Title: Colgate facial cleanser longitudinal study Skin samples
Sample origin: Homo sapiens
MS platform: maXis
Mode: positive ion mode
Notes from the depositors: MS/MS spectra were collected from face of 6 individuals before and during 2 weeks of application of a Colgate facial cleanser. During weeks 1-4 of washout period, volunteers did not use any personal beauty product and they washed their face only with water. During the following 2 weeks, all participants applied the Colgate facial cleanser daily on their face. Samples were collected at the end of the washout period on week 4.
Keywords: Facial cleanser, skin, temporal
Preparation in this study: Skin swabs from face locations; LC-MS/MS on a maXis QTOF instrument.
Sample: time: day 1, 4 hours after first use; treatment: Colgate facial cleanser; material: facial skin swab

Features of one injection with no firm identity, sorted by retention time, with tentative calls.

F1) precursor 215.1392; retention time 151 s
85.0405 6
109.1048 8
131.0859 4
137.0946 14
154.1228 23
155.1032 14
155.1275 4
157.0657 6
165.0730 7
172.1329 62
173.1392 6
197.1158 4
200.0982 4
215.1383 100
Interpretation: Likely formula C10H18N2O3 ([M+H]+, ion C10H19N2O3+). A better scan would help confirm this.
Chance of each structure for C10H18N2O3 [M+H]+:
Dethiobiotin, CC1NC(=O)NC1CCCCCC(=O)O 0.25
none of these 0.75
Peak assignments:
85.0405 = C3H5N2O+
137.0946 = C9H13O+
154.1228 = C9H16NO+
172.1329 = C9H18NO2+
215.1383 = C10H19N2O3+ precursor

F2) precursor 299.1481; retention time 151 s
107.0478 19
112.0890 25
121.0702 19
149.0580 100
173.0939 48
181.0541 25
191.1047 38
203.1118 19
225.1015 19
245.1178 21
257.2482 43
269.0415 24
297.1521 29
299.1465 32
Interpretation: Ion formula probably C15H23O6+. A better scan would help confirm this. Some main peaks are unassigned, so the spectrum may be mixed.

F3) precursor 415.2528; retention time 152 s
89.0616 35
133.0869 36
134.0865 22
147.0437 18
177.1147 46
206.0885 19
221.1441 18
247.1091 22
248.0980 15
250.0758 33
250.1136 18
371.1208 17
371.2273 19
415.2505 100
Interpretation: Ion formula C18H39O10+; adduct and structure open. A better scan would help confirm this. Some main peaks are unassigned, so the spectrum may be mixed.

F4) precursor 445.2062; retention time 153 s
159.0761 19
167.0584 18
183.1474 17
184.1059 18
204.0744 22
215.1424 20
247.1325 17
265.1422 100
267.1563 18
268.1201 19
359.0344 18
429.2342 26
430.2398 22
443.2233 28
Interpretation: Ion formula C21H33O10+; adduct and structure open. A better scan would help confirm this. Some main peaks are unassigned, so the spectrum may be mixed.

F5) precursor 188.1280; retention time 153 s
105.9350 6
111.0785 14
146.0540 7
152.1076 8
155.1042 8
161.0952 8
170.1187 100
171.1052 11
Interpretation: Ion formula C9H18NO3+; adduct and structure open. A better scan would help confirm this.

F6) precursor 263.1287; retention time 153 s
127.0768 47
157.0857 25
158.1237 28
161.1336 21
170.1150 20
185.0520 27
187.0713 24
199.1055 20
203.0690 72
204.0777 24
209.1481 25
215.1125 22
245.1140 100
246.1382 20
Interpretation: Ion formula C15H19O4+; adduct and structure open. A better scan would help confirm this. Some main peaks are unassigned, so the spectrum may be mixed.

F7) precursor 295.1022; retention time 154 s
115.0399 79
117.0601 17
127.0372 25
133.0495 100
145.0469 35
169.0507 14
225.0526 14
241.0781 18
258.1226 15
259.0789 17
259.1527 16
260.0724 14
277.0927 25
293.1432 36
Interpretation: Ion formula C11H19O9+; adduct and structure open.

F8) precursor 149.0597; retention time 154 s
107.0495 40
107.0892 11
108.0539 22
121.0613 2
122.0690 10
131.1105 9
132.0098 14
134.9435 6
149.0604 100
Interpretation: Ion formula probably C9H9O2+.

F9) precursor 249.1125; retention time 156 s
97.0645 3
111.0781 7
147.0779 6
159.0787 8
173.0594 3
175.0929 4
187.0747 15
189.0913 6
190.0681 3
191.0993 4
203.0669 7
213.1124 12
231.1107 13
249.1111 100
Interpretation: Ion formula probably C14H17O4+.

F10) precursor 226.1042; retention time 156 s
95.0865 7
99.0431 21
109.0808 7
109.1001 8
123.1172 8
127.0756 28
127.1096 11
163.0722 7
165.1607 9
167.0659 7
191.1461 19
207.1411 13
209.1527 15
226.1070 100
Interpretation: Fragments with one fitting formula: 95.0865 C7H11+.

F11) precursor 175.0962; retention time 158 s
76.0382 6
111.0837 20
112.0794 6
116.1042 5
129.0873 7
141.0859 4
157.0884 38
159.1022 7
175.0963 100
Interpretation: Ion formula C8H15O4+; adduct and structure open. A better scan would help confirm this.

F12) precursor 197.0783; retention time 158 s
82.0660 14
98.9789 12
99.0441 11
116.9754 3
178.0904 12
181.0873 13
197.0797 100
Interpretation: Ion formula probably C8H14NaO4+. A better scan would help confirm this.

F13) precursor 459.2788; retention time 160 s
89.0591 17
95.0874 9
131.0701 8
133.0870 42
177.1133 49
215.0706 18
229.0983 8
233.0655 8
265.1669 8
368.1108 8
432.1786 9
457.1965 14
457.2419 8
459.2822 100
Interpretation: [M+H]+ of C20H42O11, probably decaethylene glycol, OCCOCCOCCOCCOCCOCCOCCOCCOCCOCCO.

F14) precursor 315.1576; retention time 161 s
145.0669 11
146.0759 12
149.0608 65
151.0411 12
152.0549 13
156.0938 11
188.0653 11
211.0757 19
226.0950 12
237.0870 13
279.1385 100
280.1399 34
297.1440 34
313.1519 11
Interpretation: Likely formula C19H22O4 ([M+H]+, ion C19H23O4+).
Peak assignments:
149.0608 = C9H9O2+
211.0757 = C14H11O2+
279.1385 = C19H19O2+

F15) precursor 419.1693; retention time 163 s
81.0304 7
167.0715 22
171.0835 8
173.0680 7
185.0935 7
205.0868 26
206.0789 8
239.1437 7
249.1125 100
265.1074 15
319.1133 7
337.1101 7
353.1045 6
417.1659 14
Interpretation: Likely formula C22H26O8 ([M+H]+, ion C22H27O8+).
Peak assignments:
205.0868 = C12H13O3+
239.1437 = C17H19O+
249.1125 = C14H17O4+
265.1074 = C14H17O5+

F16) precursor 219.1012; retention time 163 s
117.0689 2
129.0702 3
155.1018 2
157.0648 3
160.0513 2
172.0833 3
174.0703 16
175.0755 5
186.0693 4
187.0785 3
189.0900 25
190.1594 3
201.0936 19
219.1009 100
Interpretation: Ion formula C13H15O3+; adduct and structure open. A better scan would help confirm this.

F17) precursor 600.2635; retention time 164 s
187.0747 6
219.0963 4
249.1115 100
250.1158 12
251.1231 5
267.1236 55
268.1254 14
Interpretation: [M+NH4]+ of C28H38O13; a weak lead is Lyoniresinol 9'-glucoside, COc1cc(C2c3c(cc(OC)c(O)c3OC)CC(CO)C2COC2OC(CO)C(O)C(O)C2O)cc(OC)c1O or something close to it.
Chance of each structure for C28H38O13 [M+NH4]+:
Lyoniresinol 9'-glucoside, COc1cc(C2c3c(cc(OC)c(O)c3OC)CC(CO)C2COC2OC(CO)C(O)C(O)C2O)cc(OC)c1O 0.56
Lyoniresinol 9-glucoside, COc1cc(C2c3c(cc(OC)c(O)c3OC)CC(COC3OC(CO)C(O)C(O)C3O)C2CO)cc(OC)c1O 0.17
none of these 0.27
Peak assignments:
187.0747 = C12H11O2+
249.1115 = C14H17O4+
267.1236 = C14H19O5+

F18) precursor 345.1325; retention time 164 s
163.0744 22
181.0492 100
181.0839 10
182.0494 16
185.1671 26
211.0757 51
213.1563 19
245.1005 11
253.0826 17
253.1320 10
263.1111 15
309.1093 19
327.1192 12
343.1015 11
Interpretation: Likely formula C19H20O6 ([M+H]+, ion C19H21O6+).
Peak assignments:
163.0744 = C10H11O2+
181.0492 = C9H9O4+
211.0757 = C14H11O2+
245.1005 = C11H17O6+
309.1093 = C19H17O4+

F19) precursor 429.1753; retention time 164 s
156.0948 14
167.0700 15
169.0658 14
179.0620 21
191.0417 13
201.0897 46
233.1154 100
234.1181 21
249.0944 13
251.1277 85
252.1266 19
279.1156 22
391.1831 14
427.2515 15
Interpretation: Ion formula probably C20H29O10+.
Peak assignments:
167.0700 = C9H11O3+
169.0658 = C12H9O+
201.0897 = C13H13O2+
233.1154 = C14H17O3+
249.0944 = C10H17O7+
251.1277 = C14H19O4+

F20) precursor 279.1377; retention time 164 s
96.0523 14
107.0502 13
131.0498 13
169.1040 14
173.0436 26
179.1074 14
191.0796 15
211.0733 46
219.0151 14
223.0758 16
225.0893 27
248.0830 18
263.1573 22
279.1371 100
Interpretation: Ion formula probably C19H19O2+.

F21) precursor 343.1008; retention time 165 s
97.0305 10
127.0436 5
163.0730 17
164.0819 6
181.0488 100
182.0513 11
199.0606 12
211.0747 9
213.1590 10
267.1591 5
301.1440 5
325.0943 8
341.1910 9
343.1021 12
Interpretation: Likely formula C15H18O9 ([M+H]+, ion C15H19O9+). A better scan would help confirm this.
Peak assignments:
181.0488 = C9H9O4+
199.0606 = C9H11O5+
211.0747 = C14H11O2+
343.1021 = C15H19O9+ precursor

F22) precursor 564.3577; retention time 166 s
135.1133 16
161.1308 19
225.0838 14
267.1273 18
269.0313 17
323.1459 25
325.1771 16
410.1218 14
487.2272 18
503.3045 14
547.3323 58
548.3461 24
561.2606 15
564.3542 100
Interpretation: Ion formula C24H54NO13+; adduct and structure open. A better scan would help confirm this.

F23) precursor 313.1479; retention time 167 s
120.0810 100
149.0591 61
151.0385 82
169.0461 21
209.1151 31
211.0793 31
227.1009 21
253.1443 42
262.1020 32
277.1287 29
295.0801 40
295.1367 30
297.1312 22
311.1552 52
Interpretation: Neutral losses: H2O to 295.1367, 2 H2O to 277.1287. Fragments with one fitting formula: 120.0810 C8H10N+. Often a marker: 120.0810 (phenylalanine immonium); isomers are possible.

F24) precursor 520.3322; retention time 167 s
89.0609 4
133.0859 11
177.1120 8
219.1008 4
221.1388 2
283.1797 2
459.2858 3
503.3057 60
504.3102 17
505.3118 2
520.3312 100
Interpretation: [M+NH4]+ of C22H46O12, probably undecaethylene glycol, OCCOCCOCCOCCOCCOCCOCCOCCOCCOCCOCCO.
Chance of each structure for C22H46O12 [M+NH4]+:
undecaethylene glycol, OCCOCCOCCOCCOCCOCCOCCOCCOCCOCCOCCO 0.84
none of these 0.16
Peak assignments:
89.0609 = C4H9O2+ (piece *CCOCCO)
133.0859 = C6H13O3+ (piece *CCOCCOCCO)
177.1120 = C8H17O4+ (piece *CCOCCOCCOCCO)
219.1008 = C13H15O3+
503.3057 = C22H47O12+
520.3312 = C22H50NO12+ precursor

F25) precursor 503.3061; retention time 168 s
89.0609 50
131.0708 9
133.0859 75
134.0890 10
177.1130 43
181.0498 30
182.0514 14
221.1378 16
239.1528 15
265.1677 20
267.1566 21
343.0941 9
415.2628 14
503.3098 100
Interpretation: [M+H]+ of C22H46O12, probably undecaethylene glycol, OCCOCCOCCOCCOCCOCCOCCOCCOCCOCCOCCO.
Chance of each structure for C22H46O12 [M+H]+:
undecaethylene glycol, OCCOCCOCCOCCOCCOCCOCCOCCOCCOCCOCCO 0.83
none of these 0.17
Peak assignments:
131.0708 = C6H11O3+
133.0859 = C6H13O3+ (piece *CCOCCOCCO)
177.1130 = C8H17O4+ (piece *CCOCCOCCOCCO)
181.0498 = C9H9O4+
221.1378 = C10H21O5+ (piece *CCOCCOCCOCCOCCO)
267.1566 = C15H23O4+
503.3098 = C22H47O12+ precursor

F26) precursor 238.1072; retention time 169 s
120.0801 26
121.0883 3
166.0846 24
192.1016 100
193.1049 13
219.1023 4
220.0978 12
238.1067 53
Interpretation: Tentatively N-lactoyl-phenylalanine, CC(O)C(=O)NC(Cc1ccccc1)C(=O)O (C12H15NO4, [M+H]+).
Chance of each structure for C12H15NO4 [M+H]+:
N-lactoyl-phenylalanine, CC(O)C(=O)NC(Cc1ccccc1)C(=O)O 0.61
3-hydroxypropionyl phenylalanine, O=C(CCO)NC(Cc1ccccc1)C(=O)O 0.07
none of these 0.32
Peak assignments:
120.0801 = C8H10N+
166.0846 = C9H12NO2+
192.1016 = C11H14NO2+
220.0978 = C12H14NO3+
238.1067 = C12H16NO4+ precursor

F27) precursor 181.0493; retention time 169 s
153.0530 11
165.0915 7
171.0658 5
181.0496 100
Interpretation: Ion formula probably C9H9O4+. A better scan would help confirm this.

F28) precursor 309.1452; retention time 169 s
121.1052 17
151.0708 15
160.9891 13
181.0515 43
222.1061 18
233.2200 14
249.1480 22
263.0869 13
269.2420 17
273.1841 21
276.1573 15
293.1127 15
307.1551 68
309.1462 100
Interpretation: Unknown.

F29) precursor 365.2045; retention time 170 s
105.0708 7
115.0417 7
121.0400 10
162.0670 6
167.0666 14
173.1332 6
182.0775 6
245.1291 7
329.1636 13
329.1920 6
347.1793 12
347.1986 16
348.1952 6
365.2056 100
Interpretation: Fragments with one fitting formula: 173.1332 C13H17+, 105.0708 C8H9+.
